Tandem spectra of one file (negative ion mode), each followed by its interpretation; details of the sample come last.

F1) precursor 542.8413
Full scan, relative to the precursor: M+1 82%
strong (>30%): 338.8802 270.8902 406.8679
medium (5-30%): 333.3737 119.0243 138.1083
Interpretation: Likely inorganic or metal-containing ion. (p = 0.80). RT 7.0 min. CE 25.

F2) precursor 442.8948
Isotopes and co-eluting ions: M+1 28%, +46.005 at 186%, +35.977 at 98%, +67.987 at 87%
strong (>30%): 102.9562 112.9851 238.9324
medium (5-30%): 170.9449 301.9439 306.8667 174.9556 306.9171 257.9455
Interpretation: Likely inorganic or metal-containing ion. (p = 0.80). RT 7.2 min. CE 25.

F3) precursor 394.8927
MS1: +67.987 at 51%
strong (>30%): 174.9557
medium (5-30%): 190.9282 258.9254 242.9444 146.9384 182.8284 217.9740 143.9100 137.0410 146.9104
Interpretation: Likely inorganic or metal-containing ion. (p = 0.80). RT 7.5 min. CE 25.

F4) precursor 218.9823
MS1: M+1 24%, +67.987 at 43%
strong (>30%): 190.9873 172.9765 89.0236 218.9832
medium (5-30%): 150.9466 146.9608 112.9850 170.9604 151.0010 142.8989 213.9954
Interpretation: Likely inorganic or metal-containing ion. (p = 0.80). RT 7.5 min. CE 25.

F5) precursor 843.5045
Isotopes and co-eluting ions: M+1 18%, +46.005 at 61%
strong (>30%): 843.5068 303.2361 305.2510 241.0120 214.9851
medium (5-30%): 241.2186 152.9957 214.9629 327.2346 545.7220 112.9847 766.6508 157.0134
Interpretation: Composition C44H76O13P-; not identified further. This scan alone may not settle the call. RT 7.5 min. CE 25.

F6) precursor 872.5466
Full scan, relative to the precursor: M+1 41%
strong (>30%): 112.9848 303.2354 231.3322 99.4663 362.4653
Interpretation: Best ion formula, uncertain: C49H79NO10P-. This scan alone may not settle the call. Some main peaks are unassigned, so the spectrum may be mixed. RT 7.5 min. CE 25.

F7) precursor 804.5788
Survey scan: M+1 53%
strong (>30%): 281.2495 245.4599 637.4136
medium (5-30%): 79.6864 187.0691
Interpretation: Tentatively the lipid PC 34:1 (C42H82NO8P, [M+HCOO]-). (p = 0.63). RT 7.6 min. CE 25.
Peaks: 281.2495 = C18H33O2-

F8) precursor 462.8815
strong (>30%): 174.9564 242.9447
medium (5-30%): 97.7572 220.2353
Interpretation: Likely inorganic or metal-containing ion. This scan alone may not settle the call. (p = 0.78). RT 7.6 min. CE 25.

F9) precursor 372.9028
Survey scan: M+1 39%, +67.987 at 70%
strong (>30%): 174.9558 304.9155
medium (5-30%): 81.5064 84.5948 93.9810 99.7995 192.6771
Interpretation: Likely inorganic or metal-containing ion. This scan alone may not settle the call. (p = 0.78). RT 7.6 min. CE 25.

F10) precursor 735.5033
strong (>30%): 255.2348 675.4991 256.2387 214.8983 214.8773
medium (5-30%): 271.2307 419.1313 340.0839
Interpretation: Best ion formula, uncertain: C38H73NO10P-. What was isolated is the M+1 isotope of that ion. RT 7.7 min. CE 25.

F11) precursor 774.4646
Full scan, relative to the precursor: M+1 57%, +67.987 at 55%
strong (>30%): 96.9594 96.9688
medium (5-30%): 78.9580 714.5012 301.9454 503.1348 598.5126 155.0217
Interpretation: Best ion formula, uncertain: C38H75Cl2NO8P-. Another ion of the same compound would help confirm this. Some main peaks are unassigned, so the spectrum may be mixed. RT 7.9 min. CE 25.

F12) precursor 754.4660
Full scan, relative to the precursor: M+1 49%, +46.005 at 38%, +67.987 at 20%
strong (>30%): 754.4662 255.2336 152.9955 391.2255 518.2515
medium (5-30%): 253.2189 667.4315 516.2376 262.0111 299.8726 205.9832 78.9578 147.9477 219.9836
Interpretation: Tentatively the lipid PS 32:1 (C38H72NO10P, [M+Na-2H]-). Another ion of the same compound would help confirm this. (p = 0.52). RT 8.3 min. CE 25.
Peaks: 253.2189 = C16H29O2-; 255.2336 = C16H31O2-; 262.0111 = C6H10NNaO7P-; 516.2376 = C24H39NO9P-; 518.2515 = C22H42NNaO9P-; 754.4662 = C38H70NNaO10P- precursor

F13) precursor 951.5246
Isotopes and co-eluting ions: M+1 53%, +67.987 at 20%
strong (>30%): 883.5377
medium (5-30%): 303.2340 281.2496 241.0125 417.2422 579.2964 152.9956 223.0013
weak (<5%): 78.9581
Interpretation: Probably PI 38:5, C47H81O13P, as [M-H+HCOONa]-. Another ion of the same compound would help confirm this. (p = 0.89). RT 8.3 min. CE 25.
Peaks: 281.2496 = C18H33O2-; 303.2340 = C20H31O2-; 883.5377 = C47H80O13P- loss of CHNaO2

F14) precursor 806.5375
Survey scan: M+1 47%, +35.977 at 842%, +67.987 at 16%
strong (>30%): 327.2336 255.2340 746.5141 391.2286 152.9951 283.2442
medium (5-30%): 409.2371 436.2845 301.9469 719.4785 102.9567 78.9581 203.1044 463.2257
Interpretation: Best ion formula, uncertain: C45H77NO9P-. Another ion of the same compound would help confirm this. (p = 0.71). RT 8.4 min. CE 25.
Peaks: 255.2340 = C16H31O2-; 283.2442 = C21H31-; 327.2336 = C22H31O2-; 391.2286 = C26H31O3-; 409.2371 = C19H38O7P-; 436.2845 = C21H43NO6P-; 463.2257 = C25H36O6P-; 746.5141 = C43H73NO7P- loss of C2H4O2

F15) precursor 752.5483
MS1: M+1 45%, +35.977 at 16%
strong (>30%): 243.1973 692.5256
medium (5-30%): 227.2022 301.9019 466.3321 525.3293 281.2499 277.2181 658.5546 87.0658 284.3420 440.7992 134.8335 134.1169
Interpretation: Precursor loses C2H4O2 to 692.5256. Ranked ion formulas (unconfirmed): C39H79NO10P- 0.84. Under C39H79NO10P-: peaks explained: 692.5256 C37H75NO8P-, 466.3321 C23H49NO6P-, 281.2499 C18H33O2-, 277.2181 C18H29O2-, 243.1973 C14H27O3-, 227.2022 C14H27O2-. RT 8.5 min. CE 25.

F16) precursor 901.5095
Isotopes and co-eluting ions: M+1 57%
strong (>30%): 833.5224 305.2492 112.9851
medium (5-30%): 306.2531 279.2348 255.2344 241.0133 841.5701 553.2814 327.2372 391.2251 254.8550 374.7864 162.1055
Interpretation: Probably PI 34:2, C43H79O13P, as [M-H+HCOONa]-. Another ion of the same compound would help confirm this. (p = 0.79). RT 8.6 min. CE 25.
Peaks: 112.9851 = C2H2NaO4-; 255.2344 = C16H31O2-; 305.2492 = C20H33O2-; 391.2251 = C17H37NaO6P-; 553.2814 = C25H46O11P-; 833.5224 = C43H78O13P- loss of CHNaO2

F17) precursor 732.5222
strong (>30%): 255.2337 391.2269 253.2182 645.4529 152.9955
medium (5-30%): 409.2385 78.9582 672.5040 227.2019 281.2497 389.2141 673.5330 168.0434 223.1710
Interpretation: Best ion formula, uncertain: C39H75NO9P-. (p = 0.51) The spectrum may be mixed. RT 8.6 min. CE 25.
Peaks: 152.9955 = C3H6O5P-; 168.0434 = C4H11NO4P-; 223.1710 = C14H23O2-; 227.2019 = C14H27O2-; 253.2182 = C16H29O2-; 255.2337 = C16H31O2-; 281.2497 = C18H33O2-; 389.2141 = C26H29O3-; 391.2269 = C19H36O6P-; 645.4529 = C35H66O8P- loss of C4H9NO

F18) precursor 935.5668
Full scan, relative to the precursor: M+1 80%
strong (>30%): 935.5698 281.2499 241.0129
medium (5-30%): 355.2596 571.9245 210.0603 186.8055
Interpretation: Probably PI 42:7, C51H85O13P, as [M-H]-. This scan alone may not settle the call. (p = 0.86). RT 8.8 min. CE 25.
Peaks: 241.0129 = C6H10O8P-; 281.2499 = C18H33O2-; 935.5698 = C51H84O13P- precursor

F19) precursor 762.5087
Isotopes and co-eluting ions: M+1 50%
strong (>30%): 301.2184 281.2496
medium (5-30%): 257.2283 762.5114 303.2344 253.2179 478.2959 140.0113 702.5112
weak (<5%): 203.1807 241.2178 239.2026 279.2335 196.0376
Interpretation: Best ion formula, uncertain: C41H74NNaO8P-. Another ion of the same compound would help confirm this. (p = 0.82). RT 9.1 min. CE 25.
Peaks: 203.1807 = C15H23-; 241.2178 = C15H29O2-; 253.2179 = C16H29O2-; 257.2283 = C19H29-; 281.2496 = C18H33O2-; 301.2184 = C20H29O2-; 303.2344 = C20H31O2-; 478.2959 = C23H45NO7P-; 702.5112 = C38H73NO8P- loss of C3HNa; 762.5114 = C41H74NNaO8P- precursor

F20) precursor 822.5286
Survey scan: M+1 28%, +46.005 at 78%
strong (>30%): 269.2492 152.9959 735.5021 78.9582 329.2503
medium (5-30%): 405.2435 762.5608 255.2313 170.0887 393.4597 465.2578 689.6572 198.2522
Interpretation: Best ion formula, uncertain: C43H78NNaO10P-. Another ion of the same compound would help confirm this. (p = 0.84). RT 9.1 min. CE 25.
Peaks: 269.2492 = C17H33O2-; 329.2503 = C22H33O2-

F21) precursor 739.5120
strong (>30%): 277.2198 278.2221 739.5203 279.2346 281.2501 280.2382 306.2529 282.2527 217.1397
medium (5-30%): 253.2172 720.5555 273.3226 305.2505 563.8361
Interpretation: Best ion formula, uncertain: C41H73NO8P-. What was isolated is the M+1 isotope of that ion. RT 9.4 min. CE 25.

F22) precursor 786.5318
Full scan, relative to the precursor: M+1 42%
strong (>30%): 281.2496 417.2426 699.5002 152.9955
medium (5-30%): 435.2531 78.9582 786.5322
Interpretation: Best ion formula, uncertain: C40H78NNaO10P-. Another ion of the same compound would help confirm this. (p = 0.79). RT 9.6 min. CE 25.
Peaks: 281.2496 = C18H33O2-; 435.2531 = C21H40O7P-; 699.5002 = C39H72O8P- loss of CH6NNaO2; 786.5322 = C40H78NNaO10P- precursor

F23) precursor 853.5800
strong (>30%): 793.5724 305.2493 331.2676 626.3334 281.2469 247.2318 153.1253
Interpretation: Composition C47H83NO10P-; not identified further. What was isolated is the M+1 isotope of that ion. RT 10.2 min. CE 25.

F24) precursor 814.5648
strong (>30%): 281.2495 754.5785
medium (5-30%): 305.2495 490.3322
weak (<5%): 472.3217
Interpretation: Best ion formula, uncertain: C44H81NO10P-. Class: Glycerophospholipids. (p = 0.86) The spectrum may be mixed. RT 11.1 min. CE 25.
Peaks: 281.2495 = C18H33O2-; 305.2495 = C20H33O2-; 490.3322 = C25H49NO6P-

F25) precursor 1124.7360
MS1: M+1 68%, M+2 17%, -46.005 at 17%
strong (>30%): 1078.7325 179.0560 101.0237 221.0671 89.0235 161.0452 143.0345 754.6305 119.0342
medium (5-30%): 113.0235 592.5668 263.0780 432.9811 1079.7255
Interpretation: Composition C57H106NO20-; not identified further. RT 11.4 min. CE 25.

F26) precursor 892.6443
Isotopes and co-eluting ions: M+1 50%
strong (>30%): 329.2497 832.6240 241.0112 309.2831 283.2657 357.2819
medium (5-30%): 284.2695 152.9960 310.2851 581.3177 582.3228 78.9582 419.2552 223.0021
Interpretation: Best ion formula, uncertain: C51H91NO9P-. (p = 0.52). RT 11.4 min. CE 25.
Peaks: 152.9960 = C3H6O5P-; 223.0021 = C6H8O7P-; 283.2657 = C18H35O2-; 329.2497 = C22H33O2-; 357.2819 = C24H37O2-; 582.3228 = C30H49NO8P-; 832.6240 = C49H87NO7P- loss of C2H4O2

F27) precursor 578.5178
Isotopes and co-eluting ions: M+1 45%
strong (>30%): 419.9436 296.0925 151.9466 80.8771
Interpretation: Likely inorganic or metal-containing ion. (p = 0.65). RT 11.4 min. CE 25.

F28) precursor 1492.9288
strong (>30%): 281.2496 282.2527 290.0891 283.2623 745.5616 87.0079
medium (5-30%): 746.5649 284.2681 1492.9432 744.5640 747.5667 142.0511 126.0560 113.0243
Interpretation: No annotation. RT 12.0 min. CE 25.

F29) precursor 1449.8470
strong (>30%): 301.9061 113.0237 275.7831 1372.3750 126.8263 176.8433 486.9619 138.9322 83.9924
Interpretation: Best ion formula, uncertain: C70H124F3N2O25-. Another ion of the same compound would help confirm this. Some main peaks are unassigned, so the spectrum may be mixed. RT 12.0 min. CE 25.

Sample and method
Species: Homo sapiens
Mass spectrometer: ABI Sciex 6600 TripleTOF
This injection: strain: PLC/PRF/5 (PLC) hepatocellular carcinoma cell line; material: Cultured cells; genotype: circLARP2 knockout; chromatography: HILIC; ACQUITY UPLC BEH Amide (100 x 2.1mm,1.7um)
Dataset: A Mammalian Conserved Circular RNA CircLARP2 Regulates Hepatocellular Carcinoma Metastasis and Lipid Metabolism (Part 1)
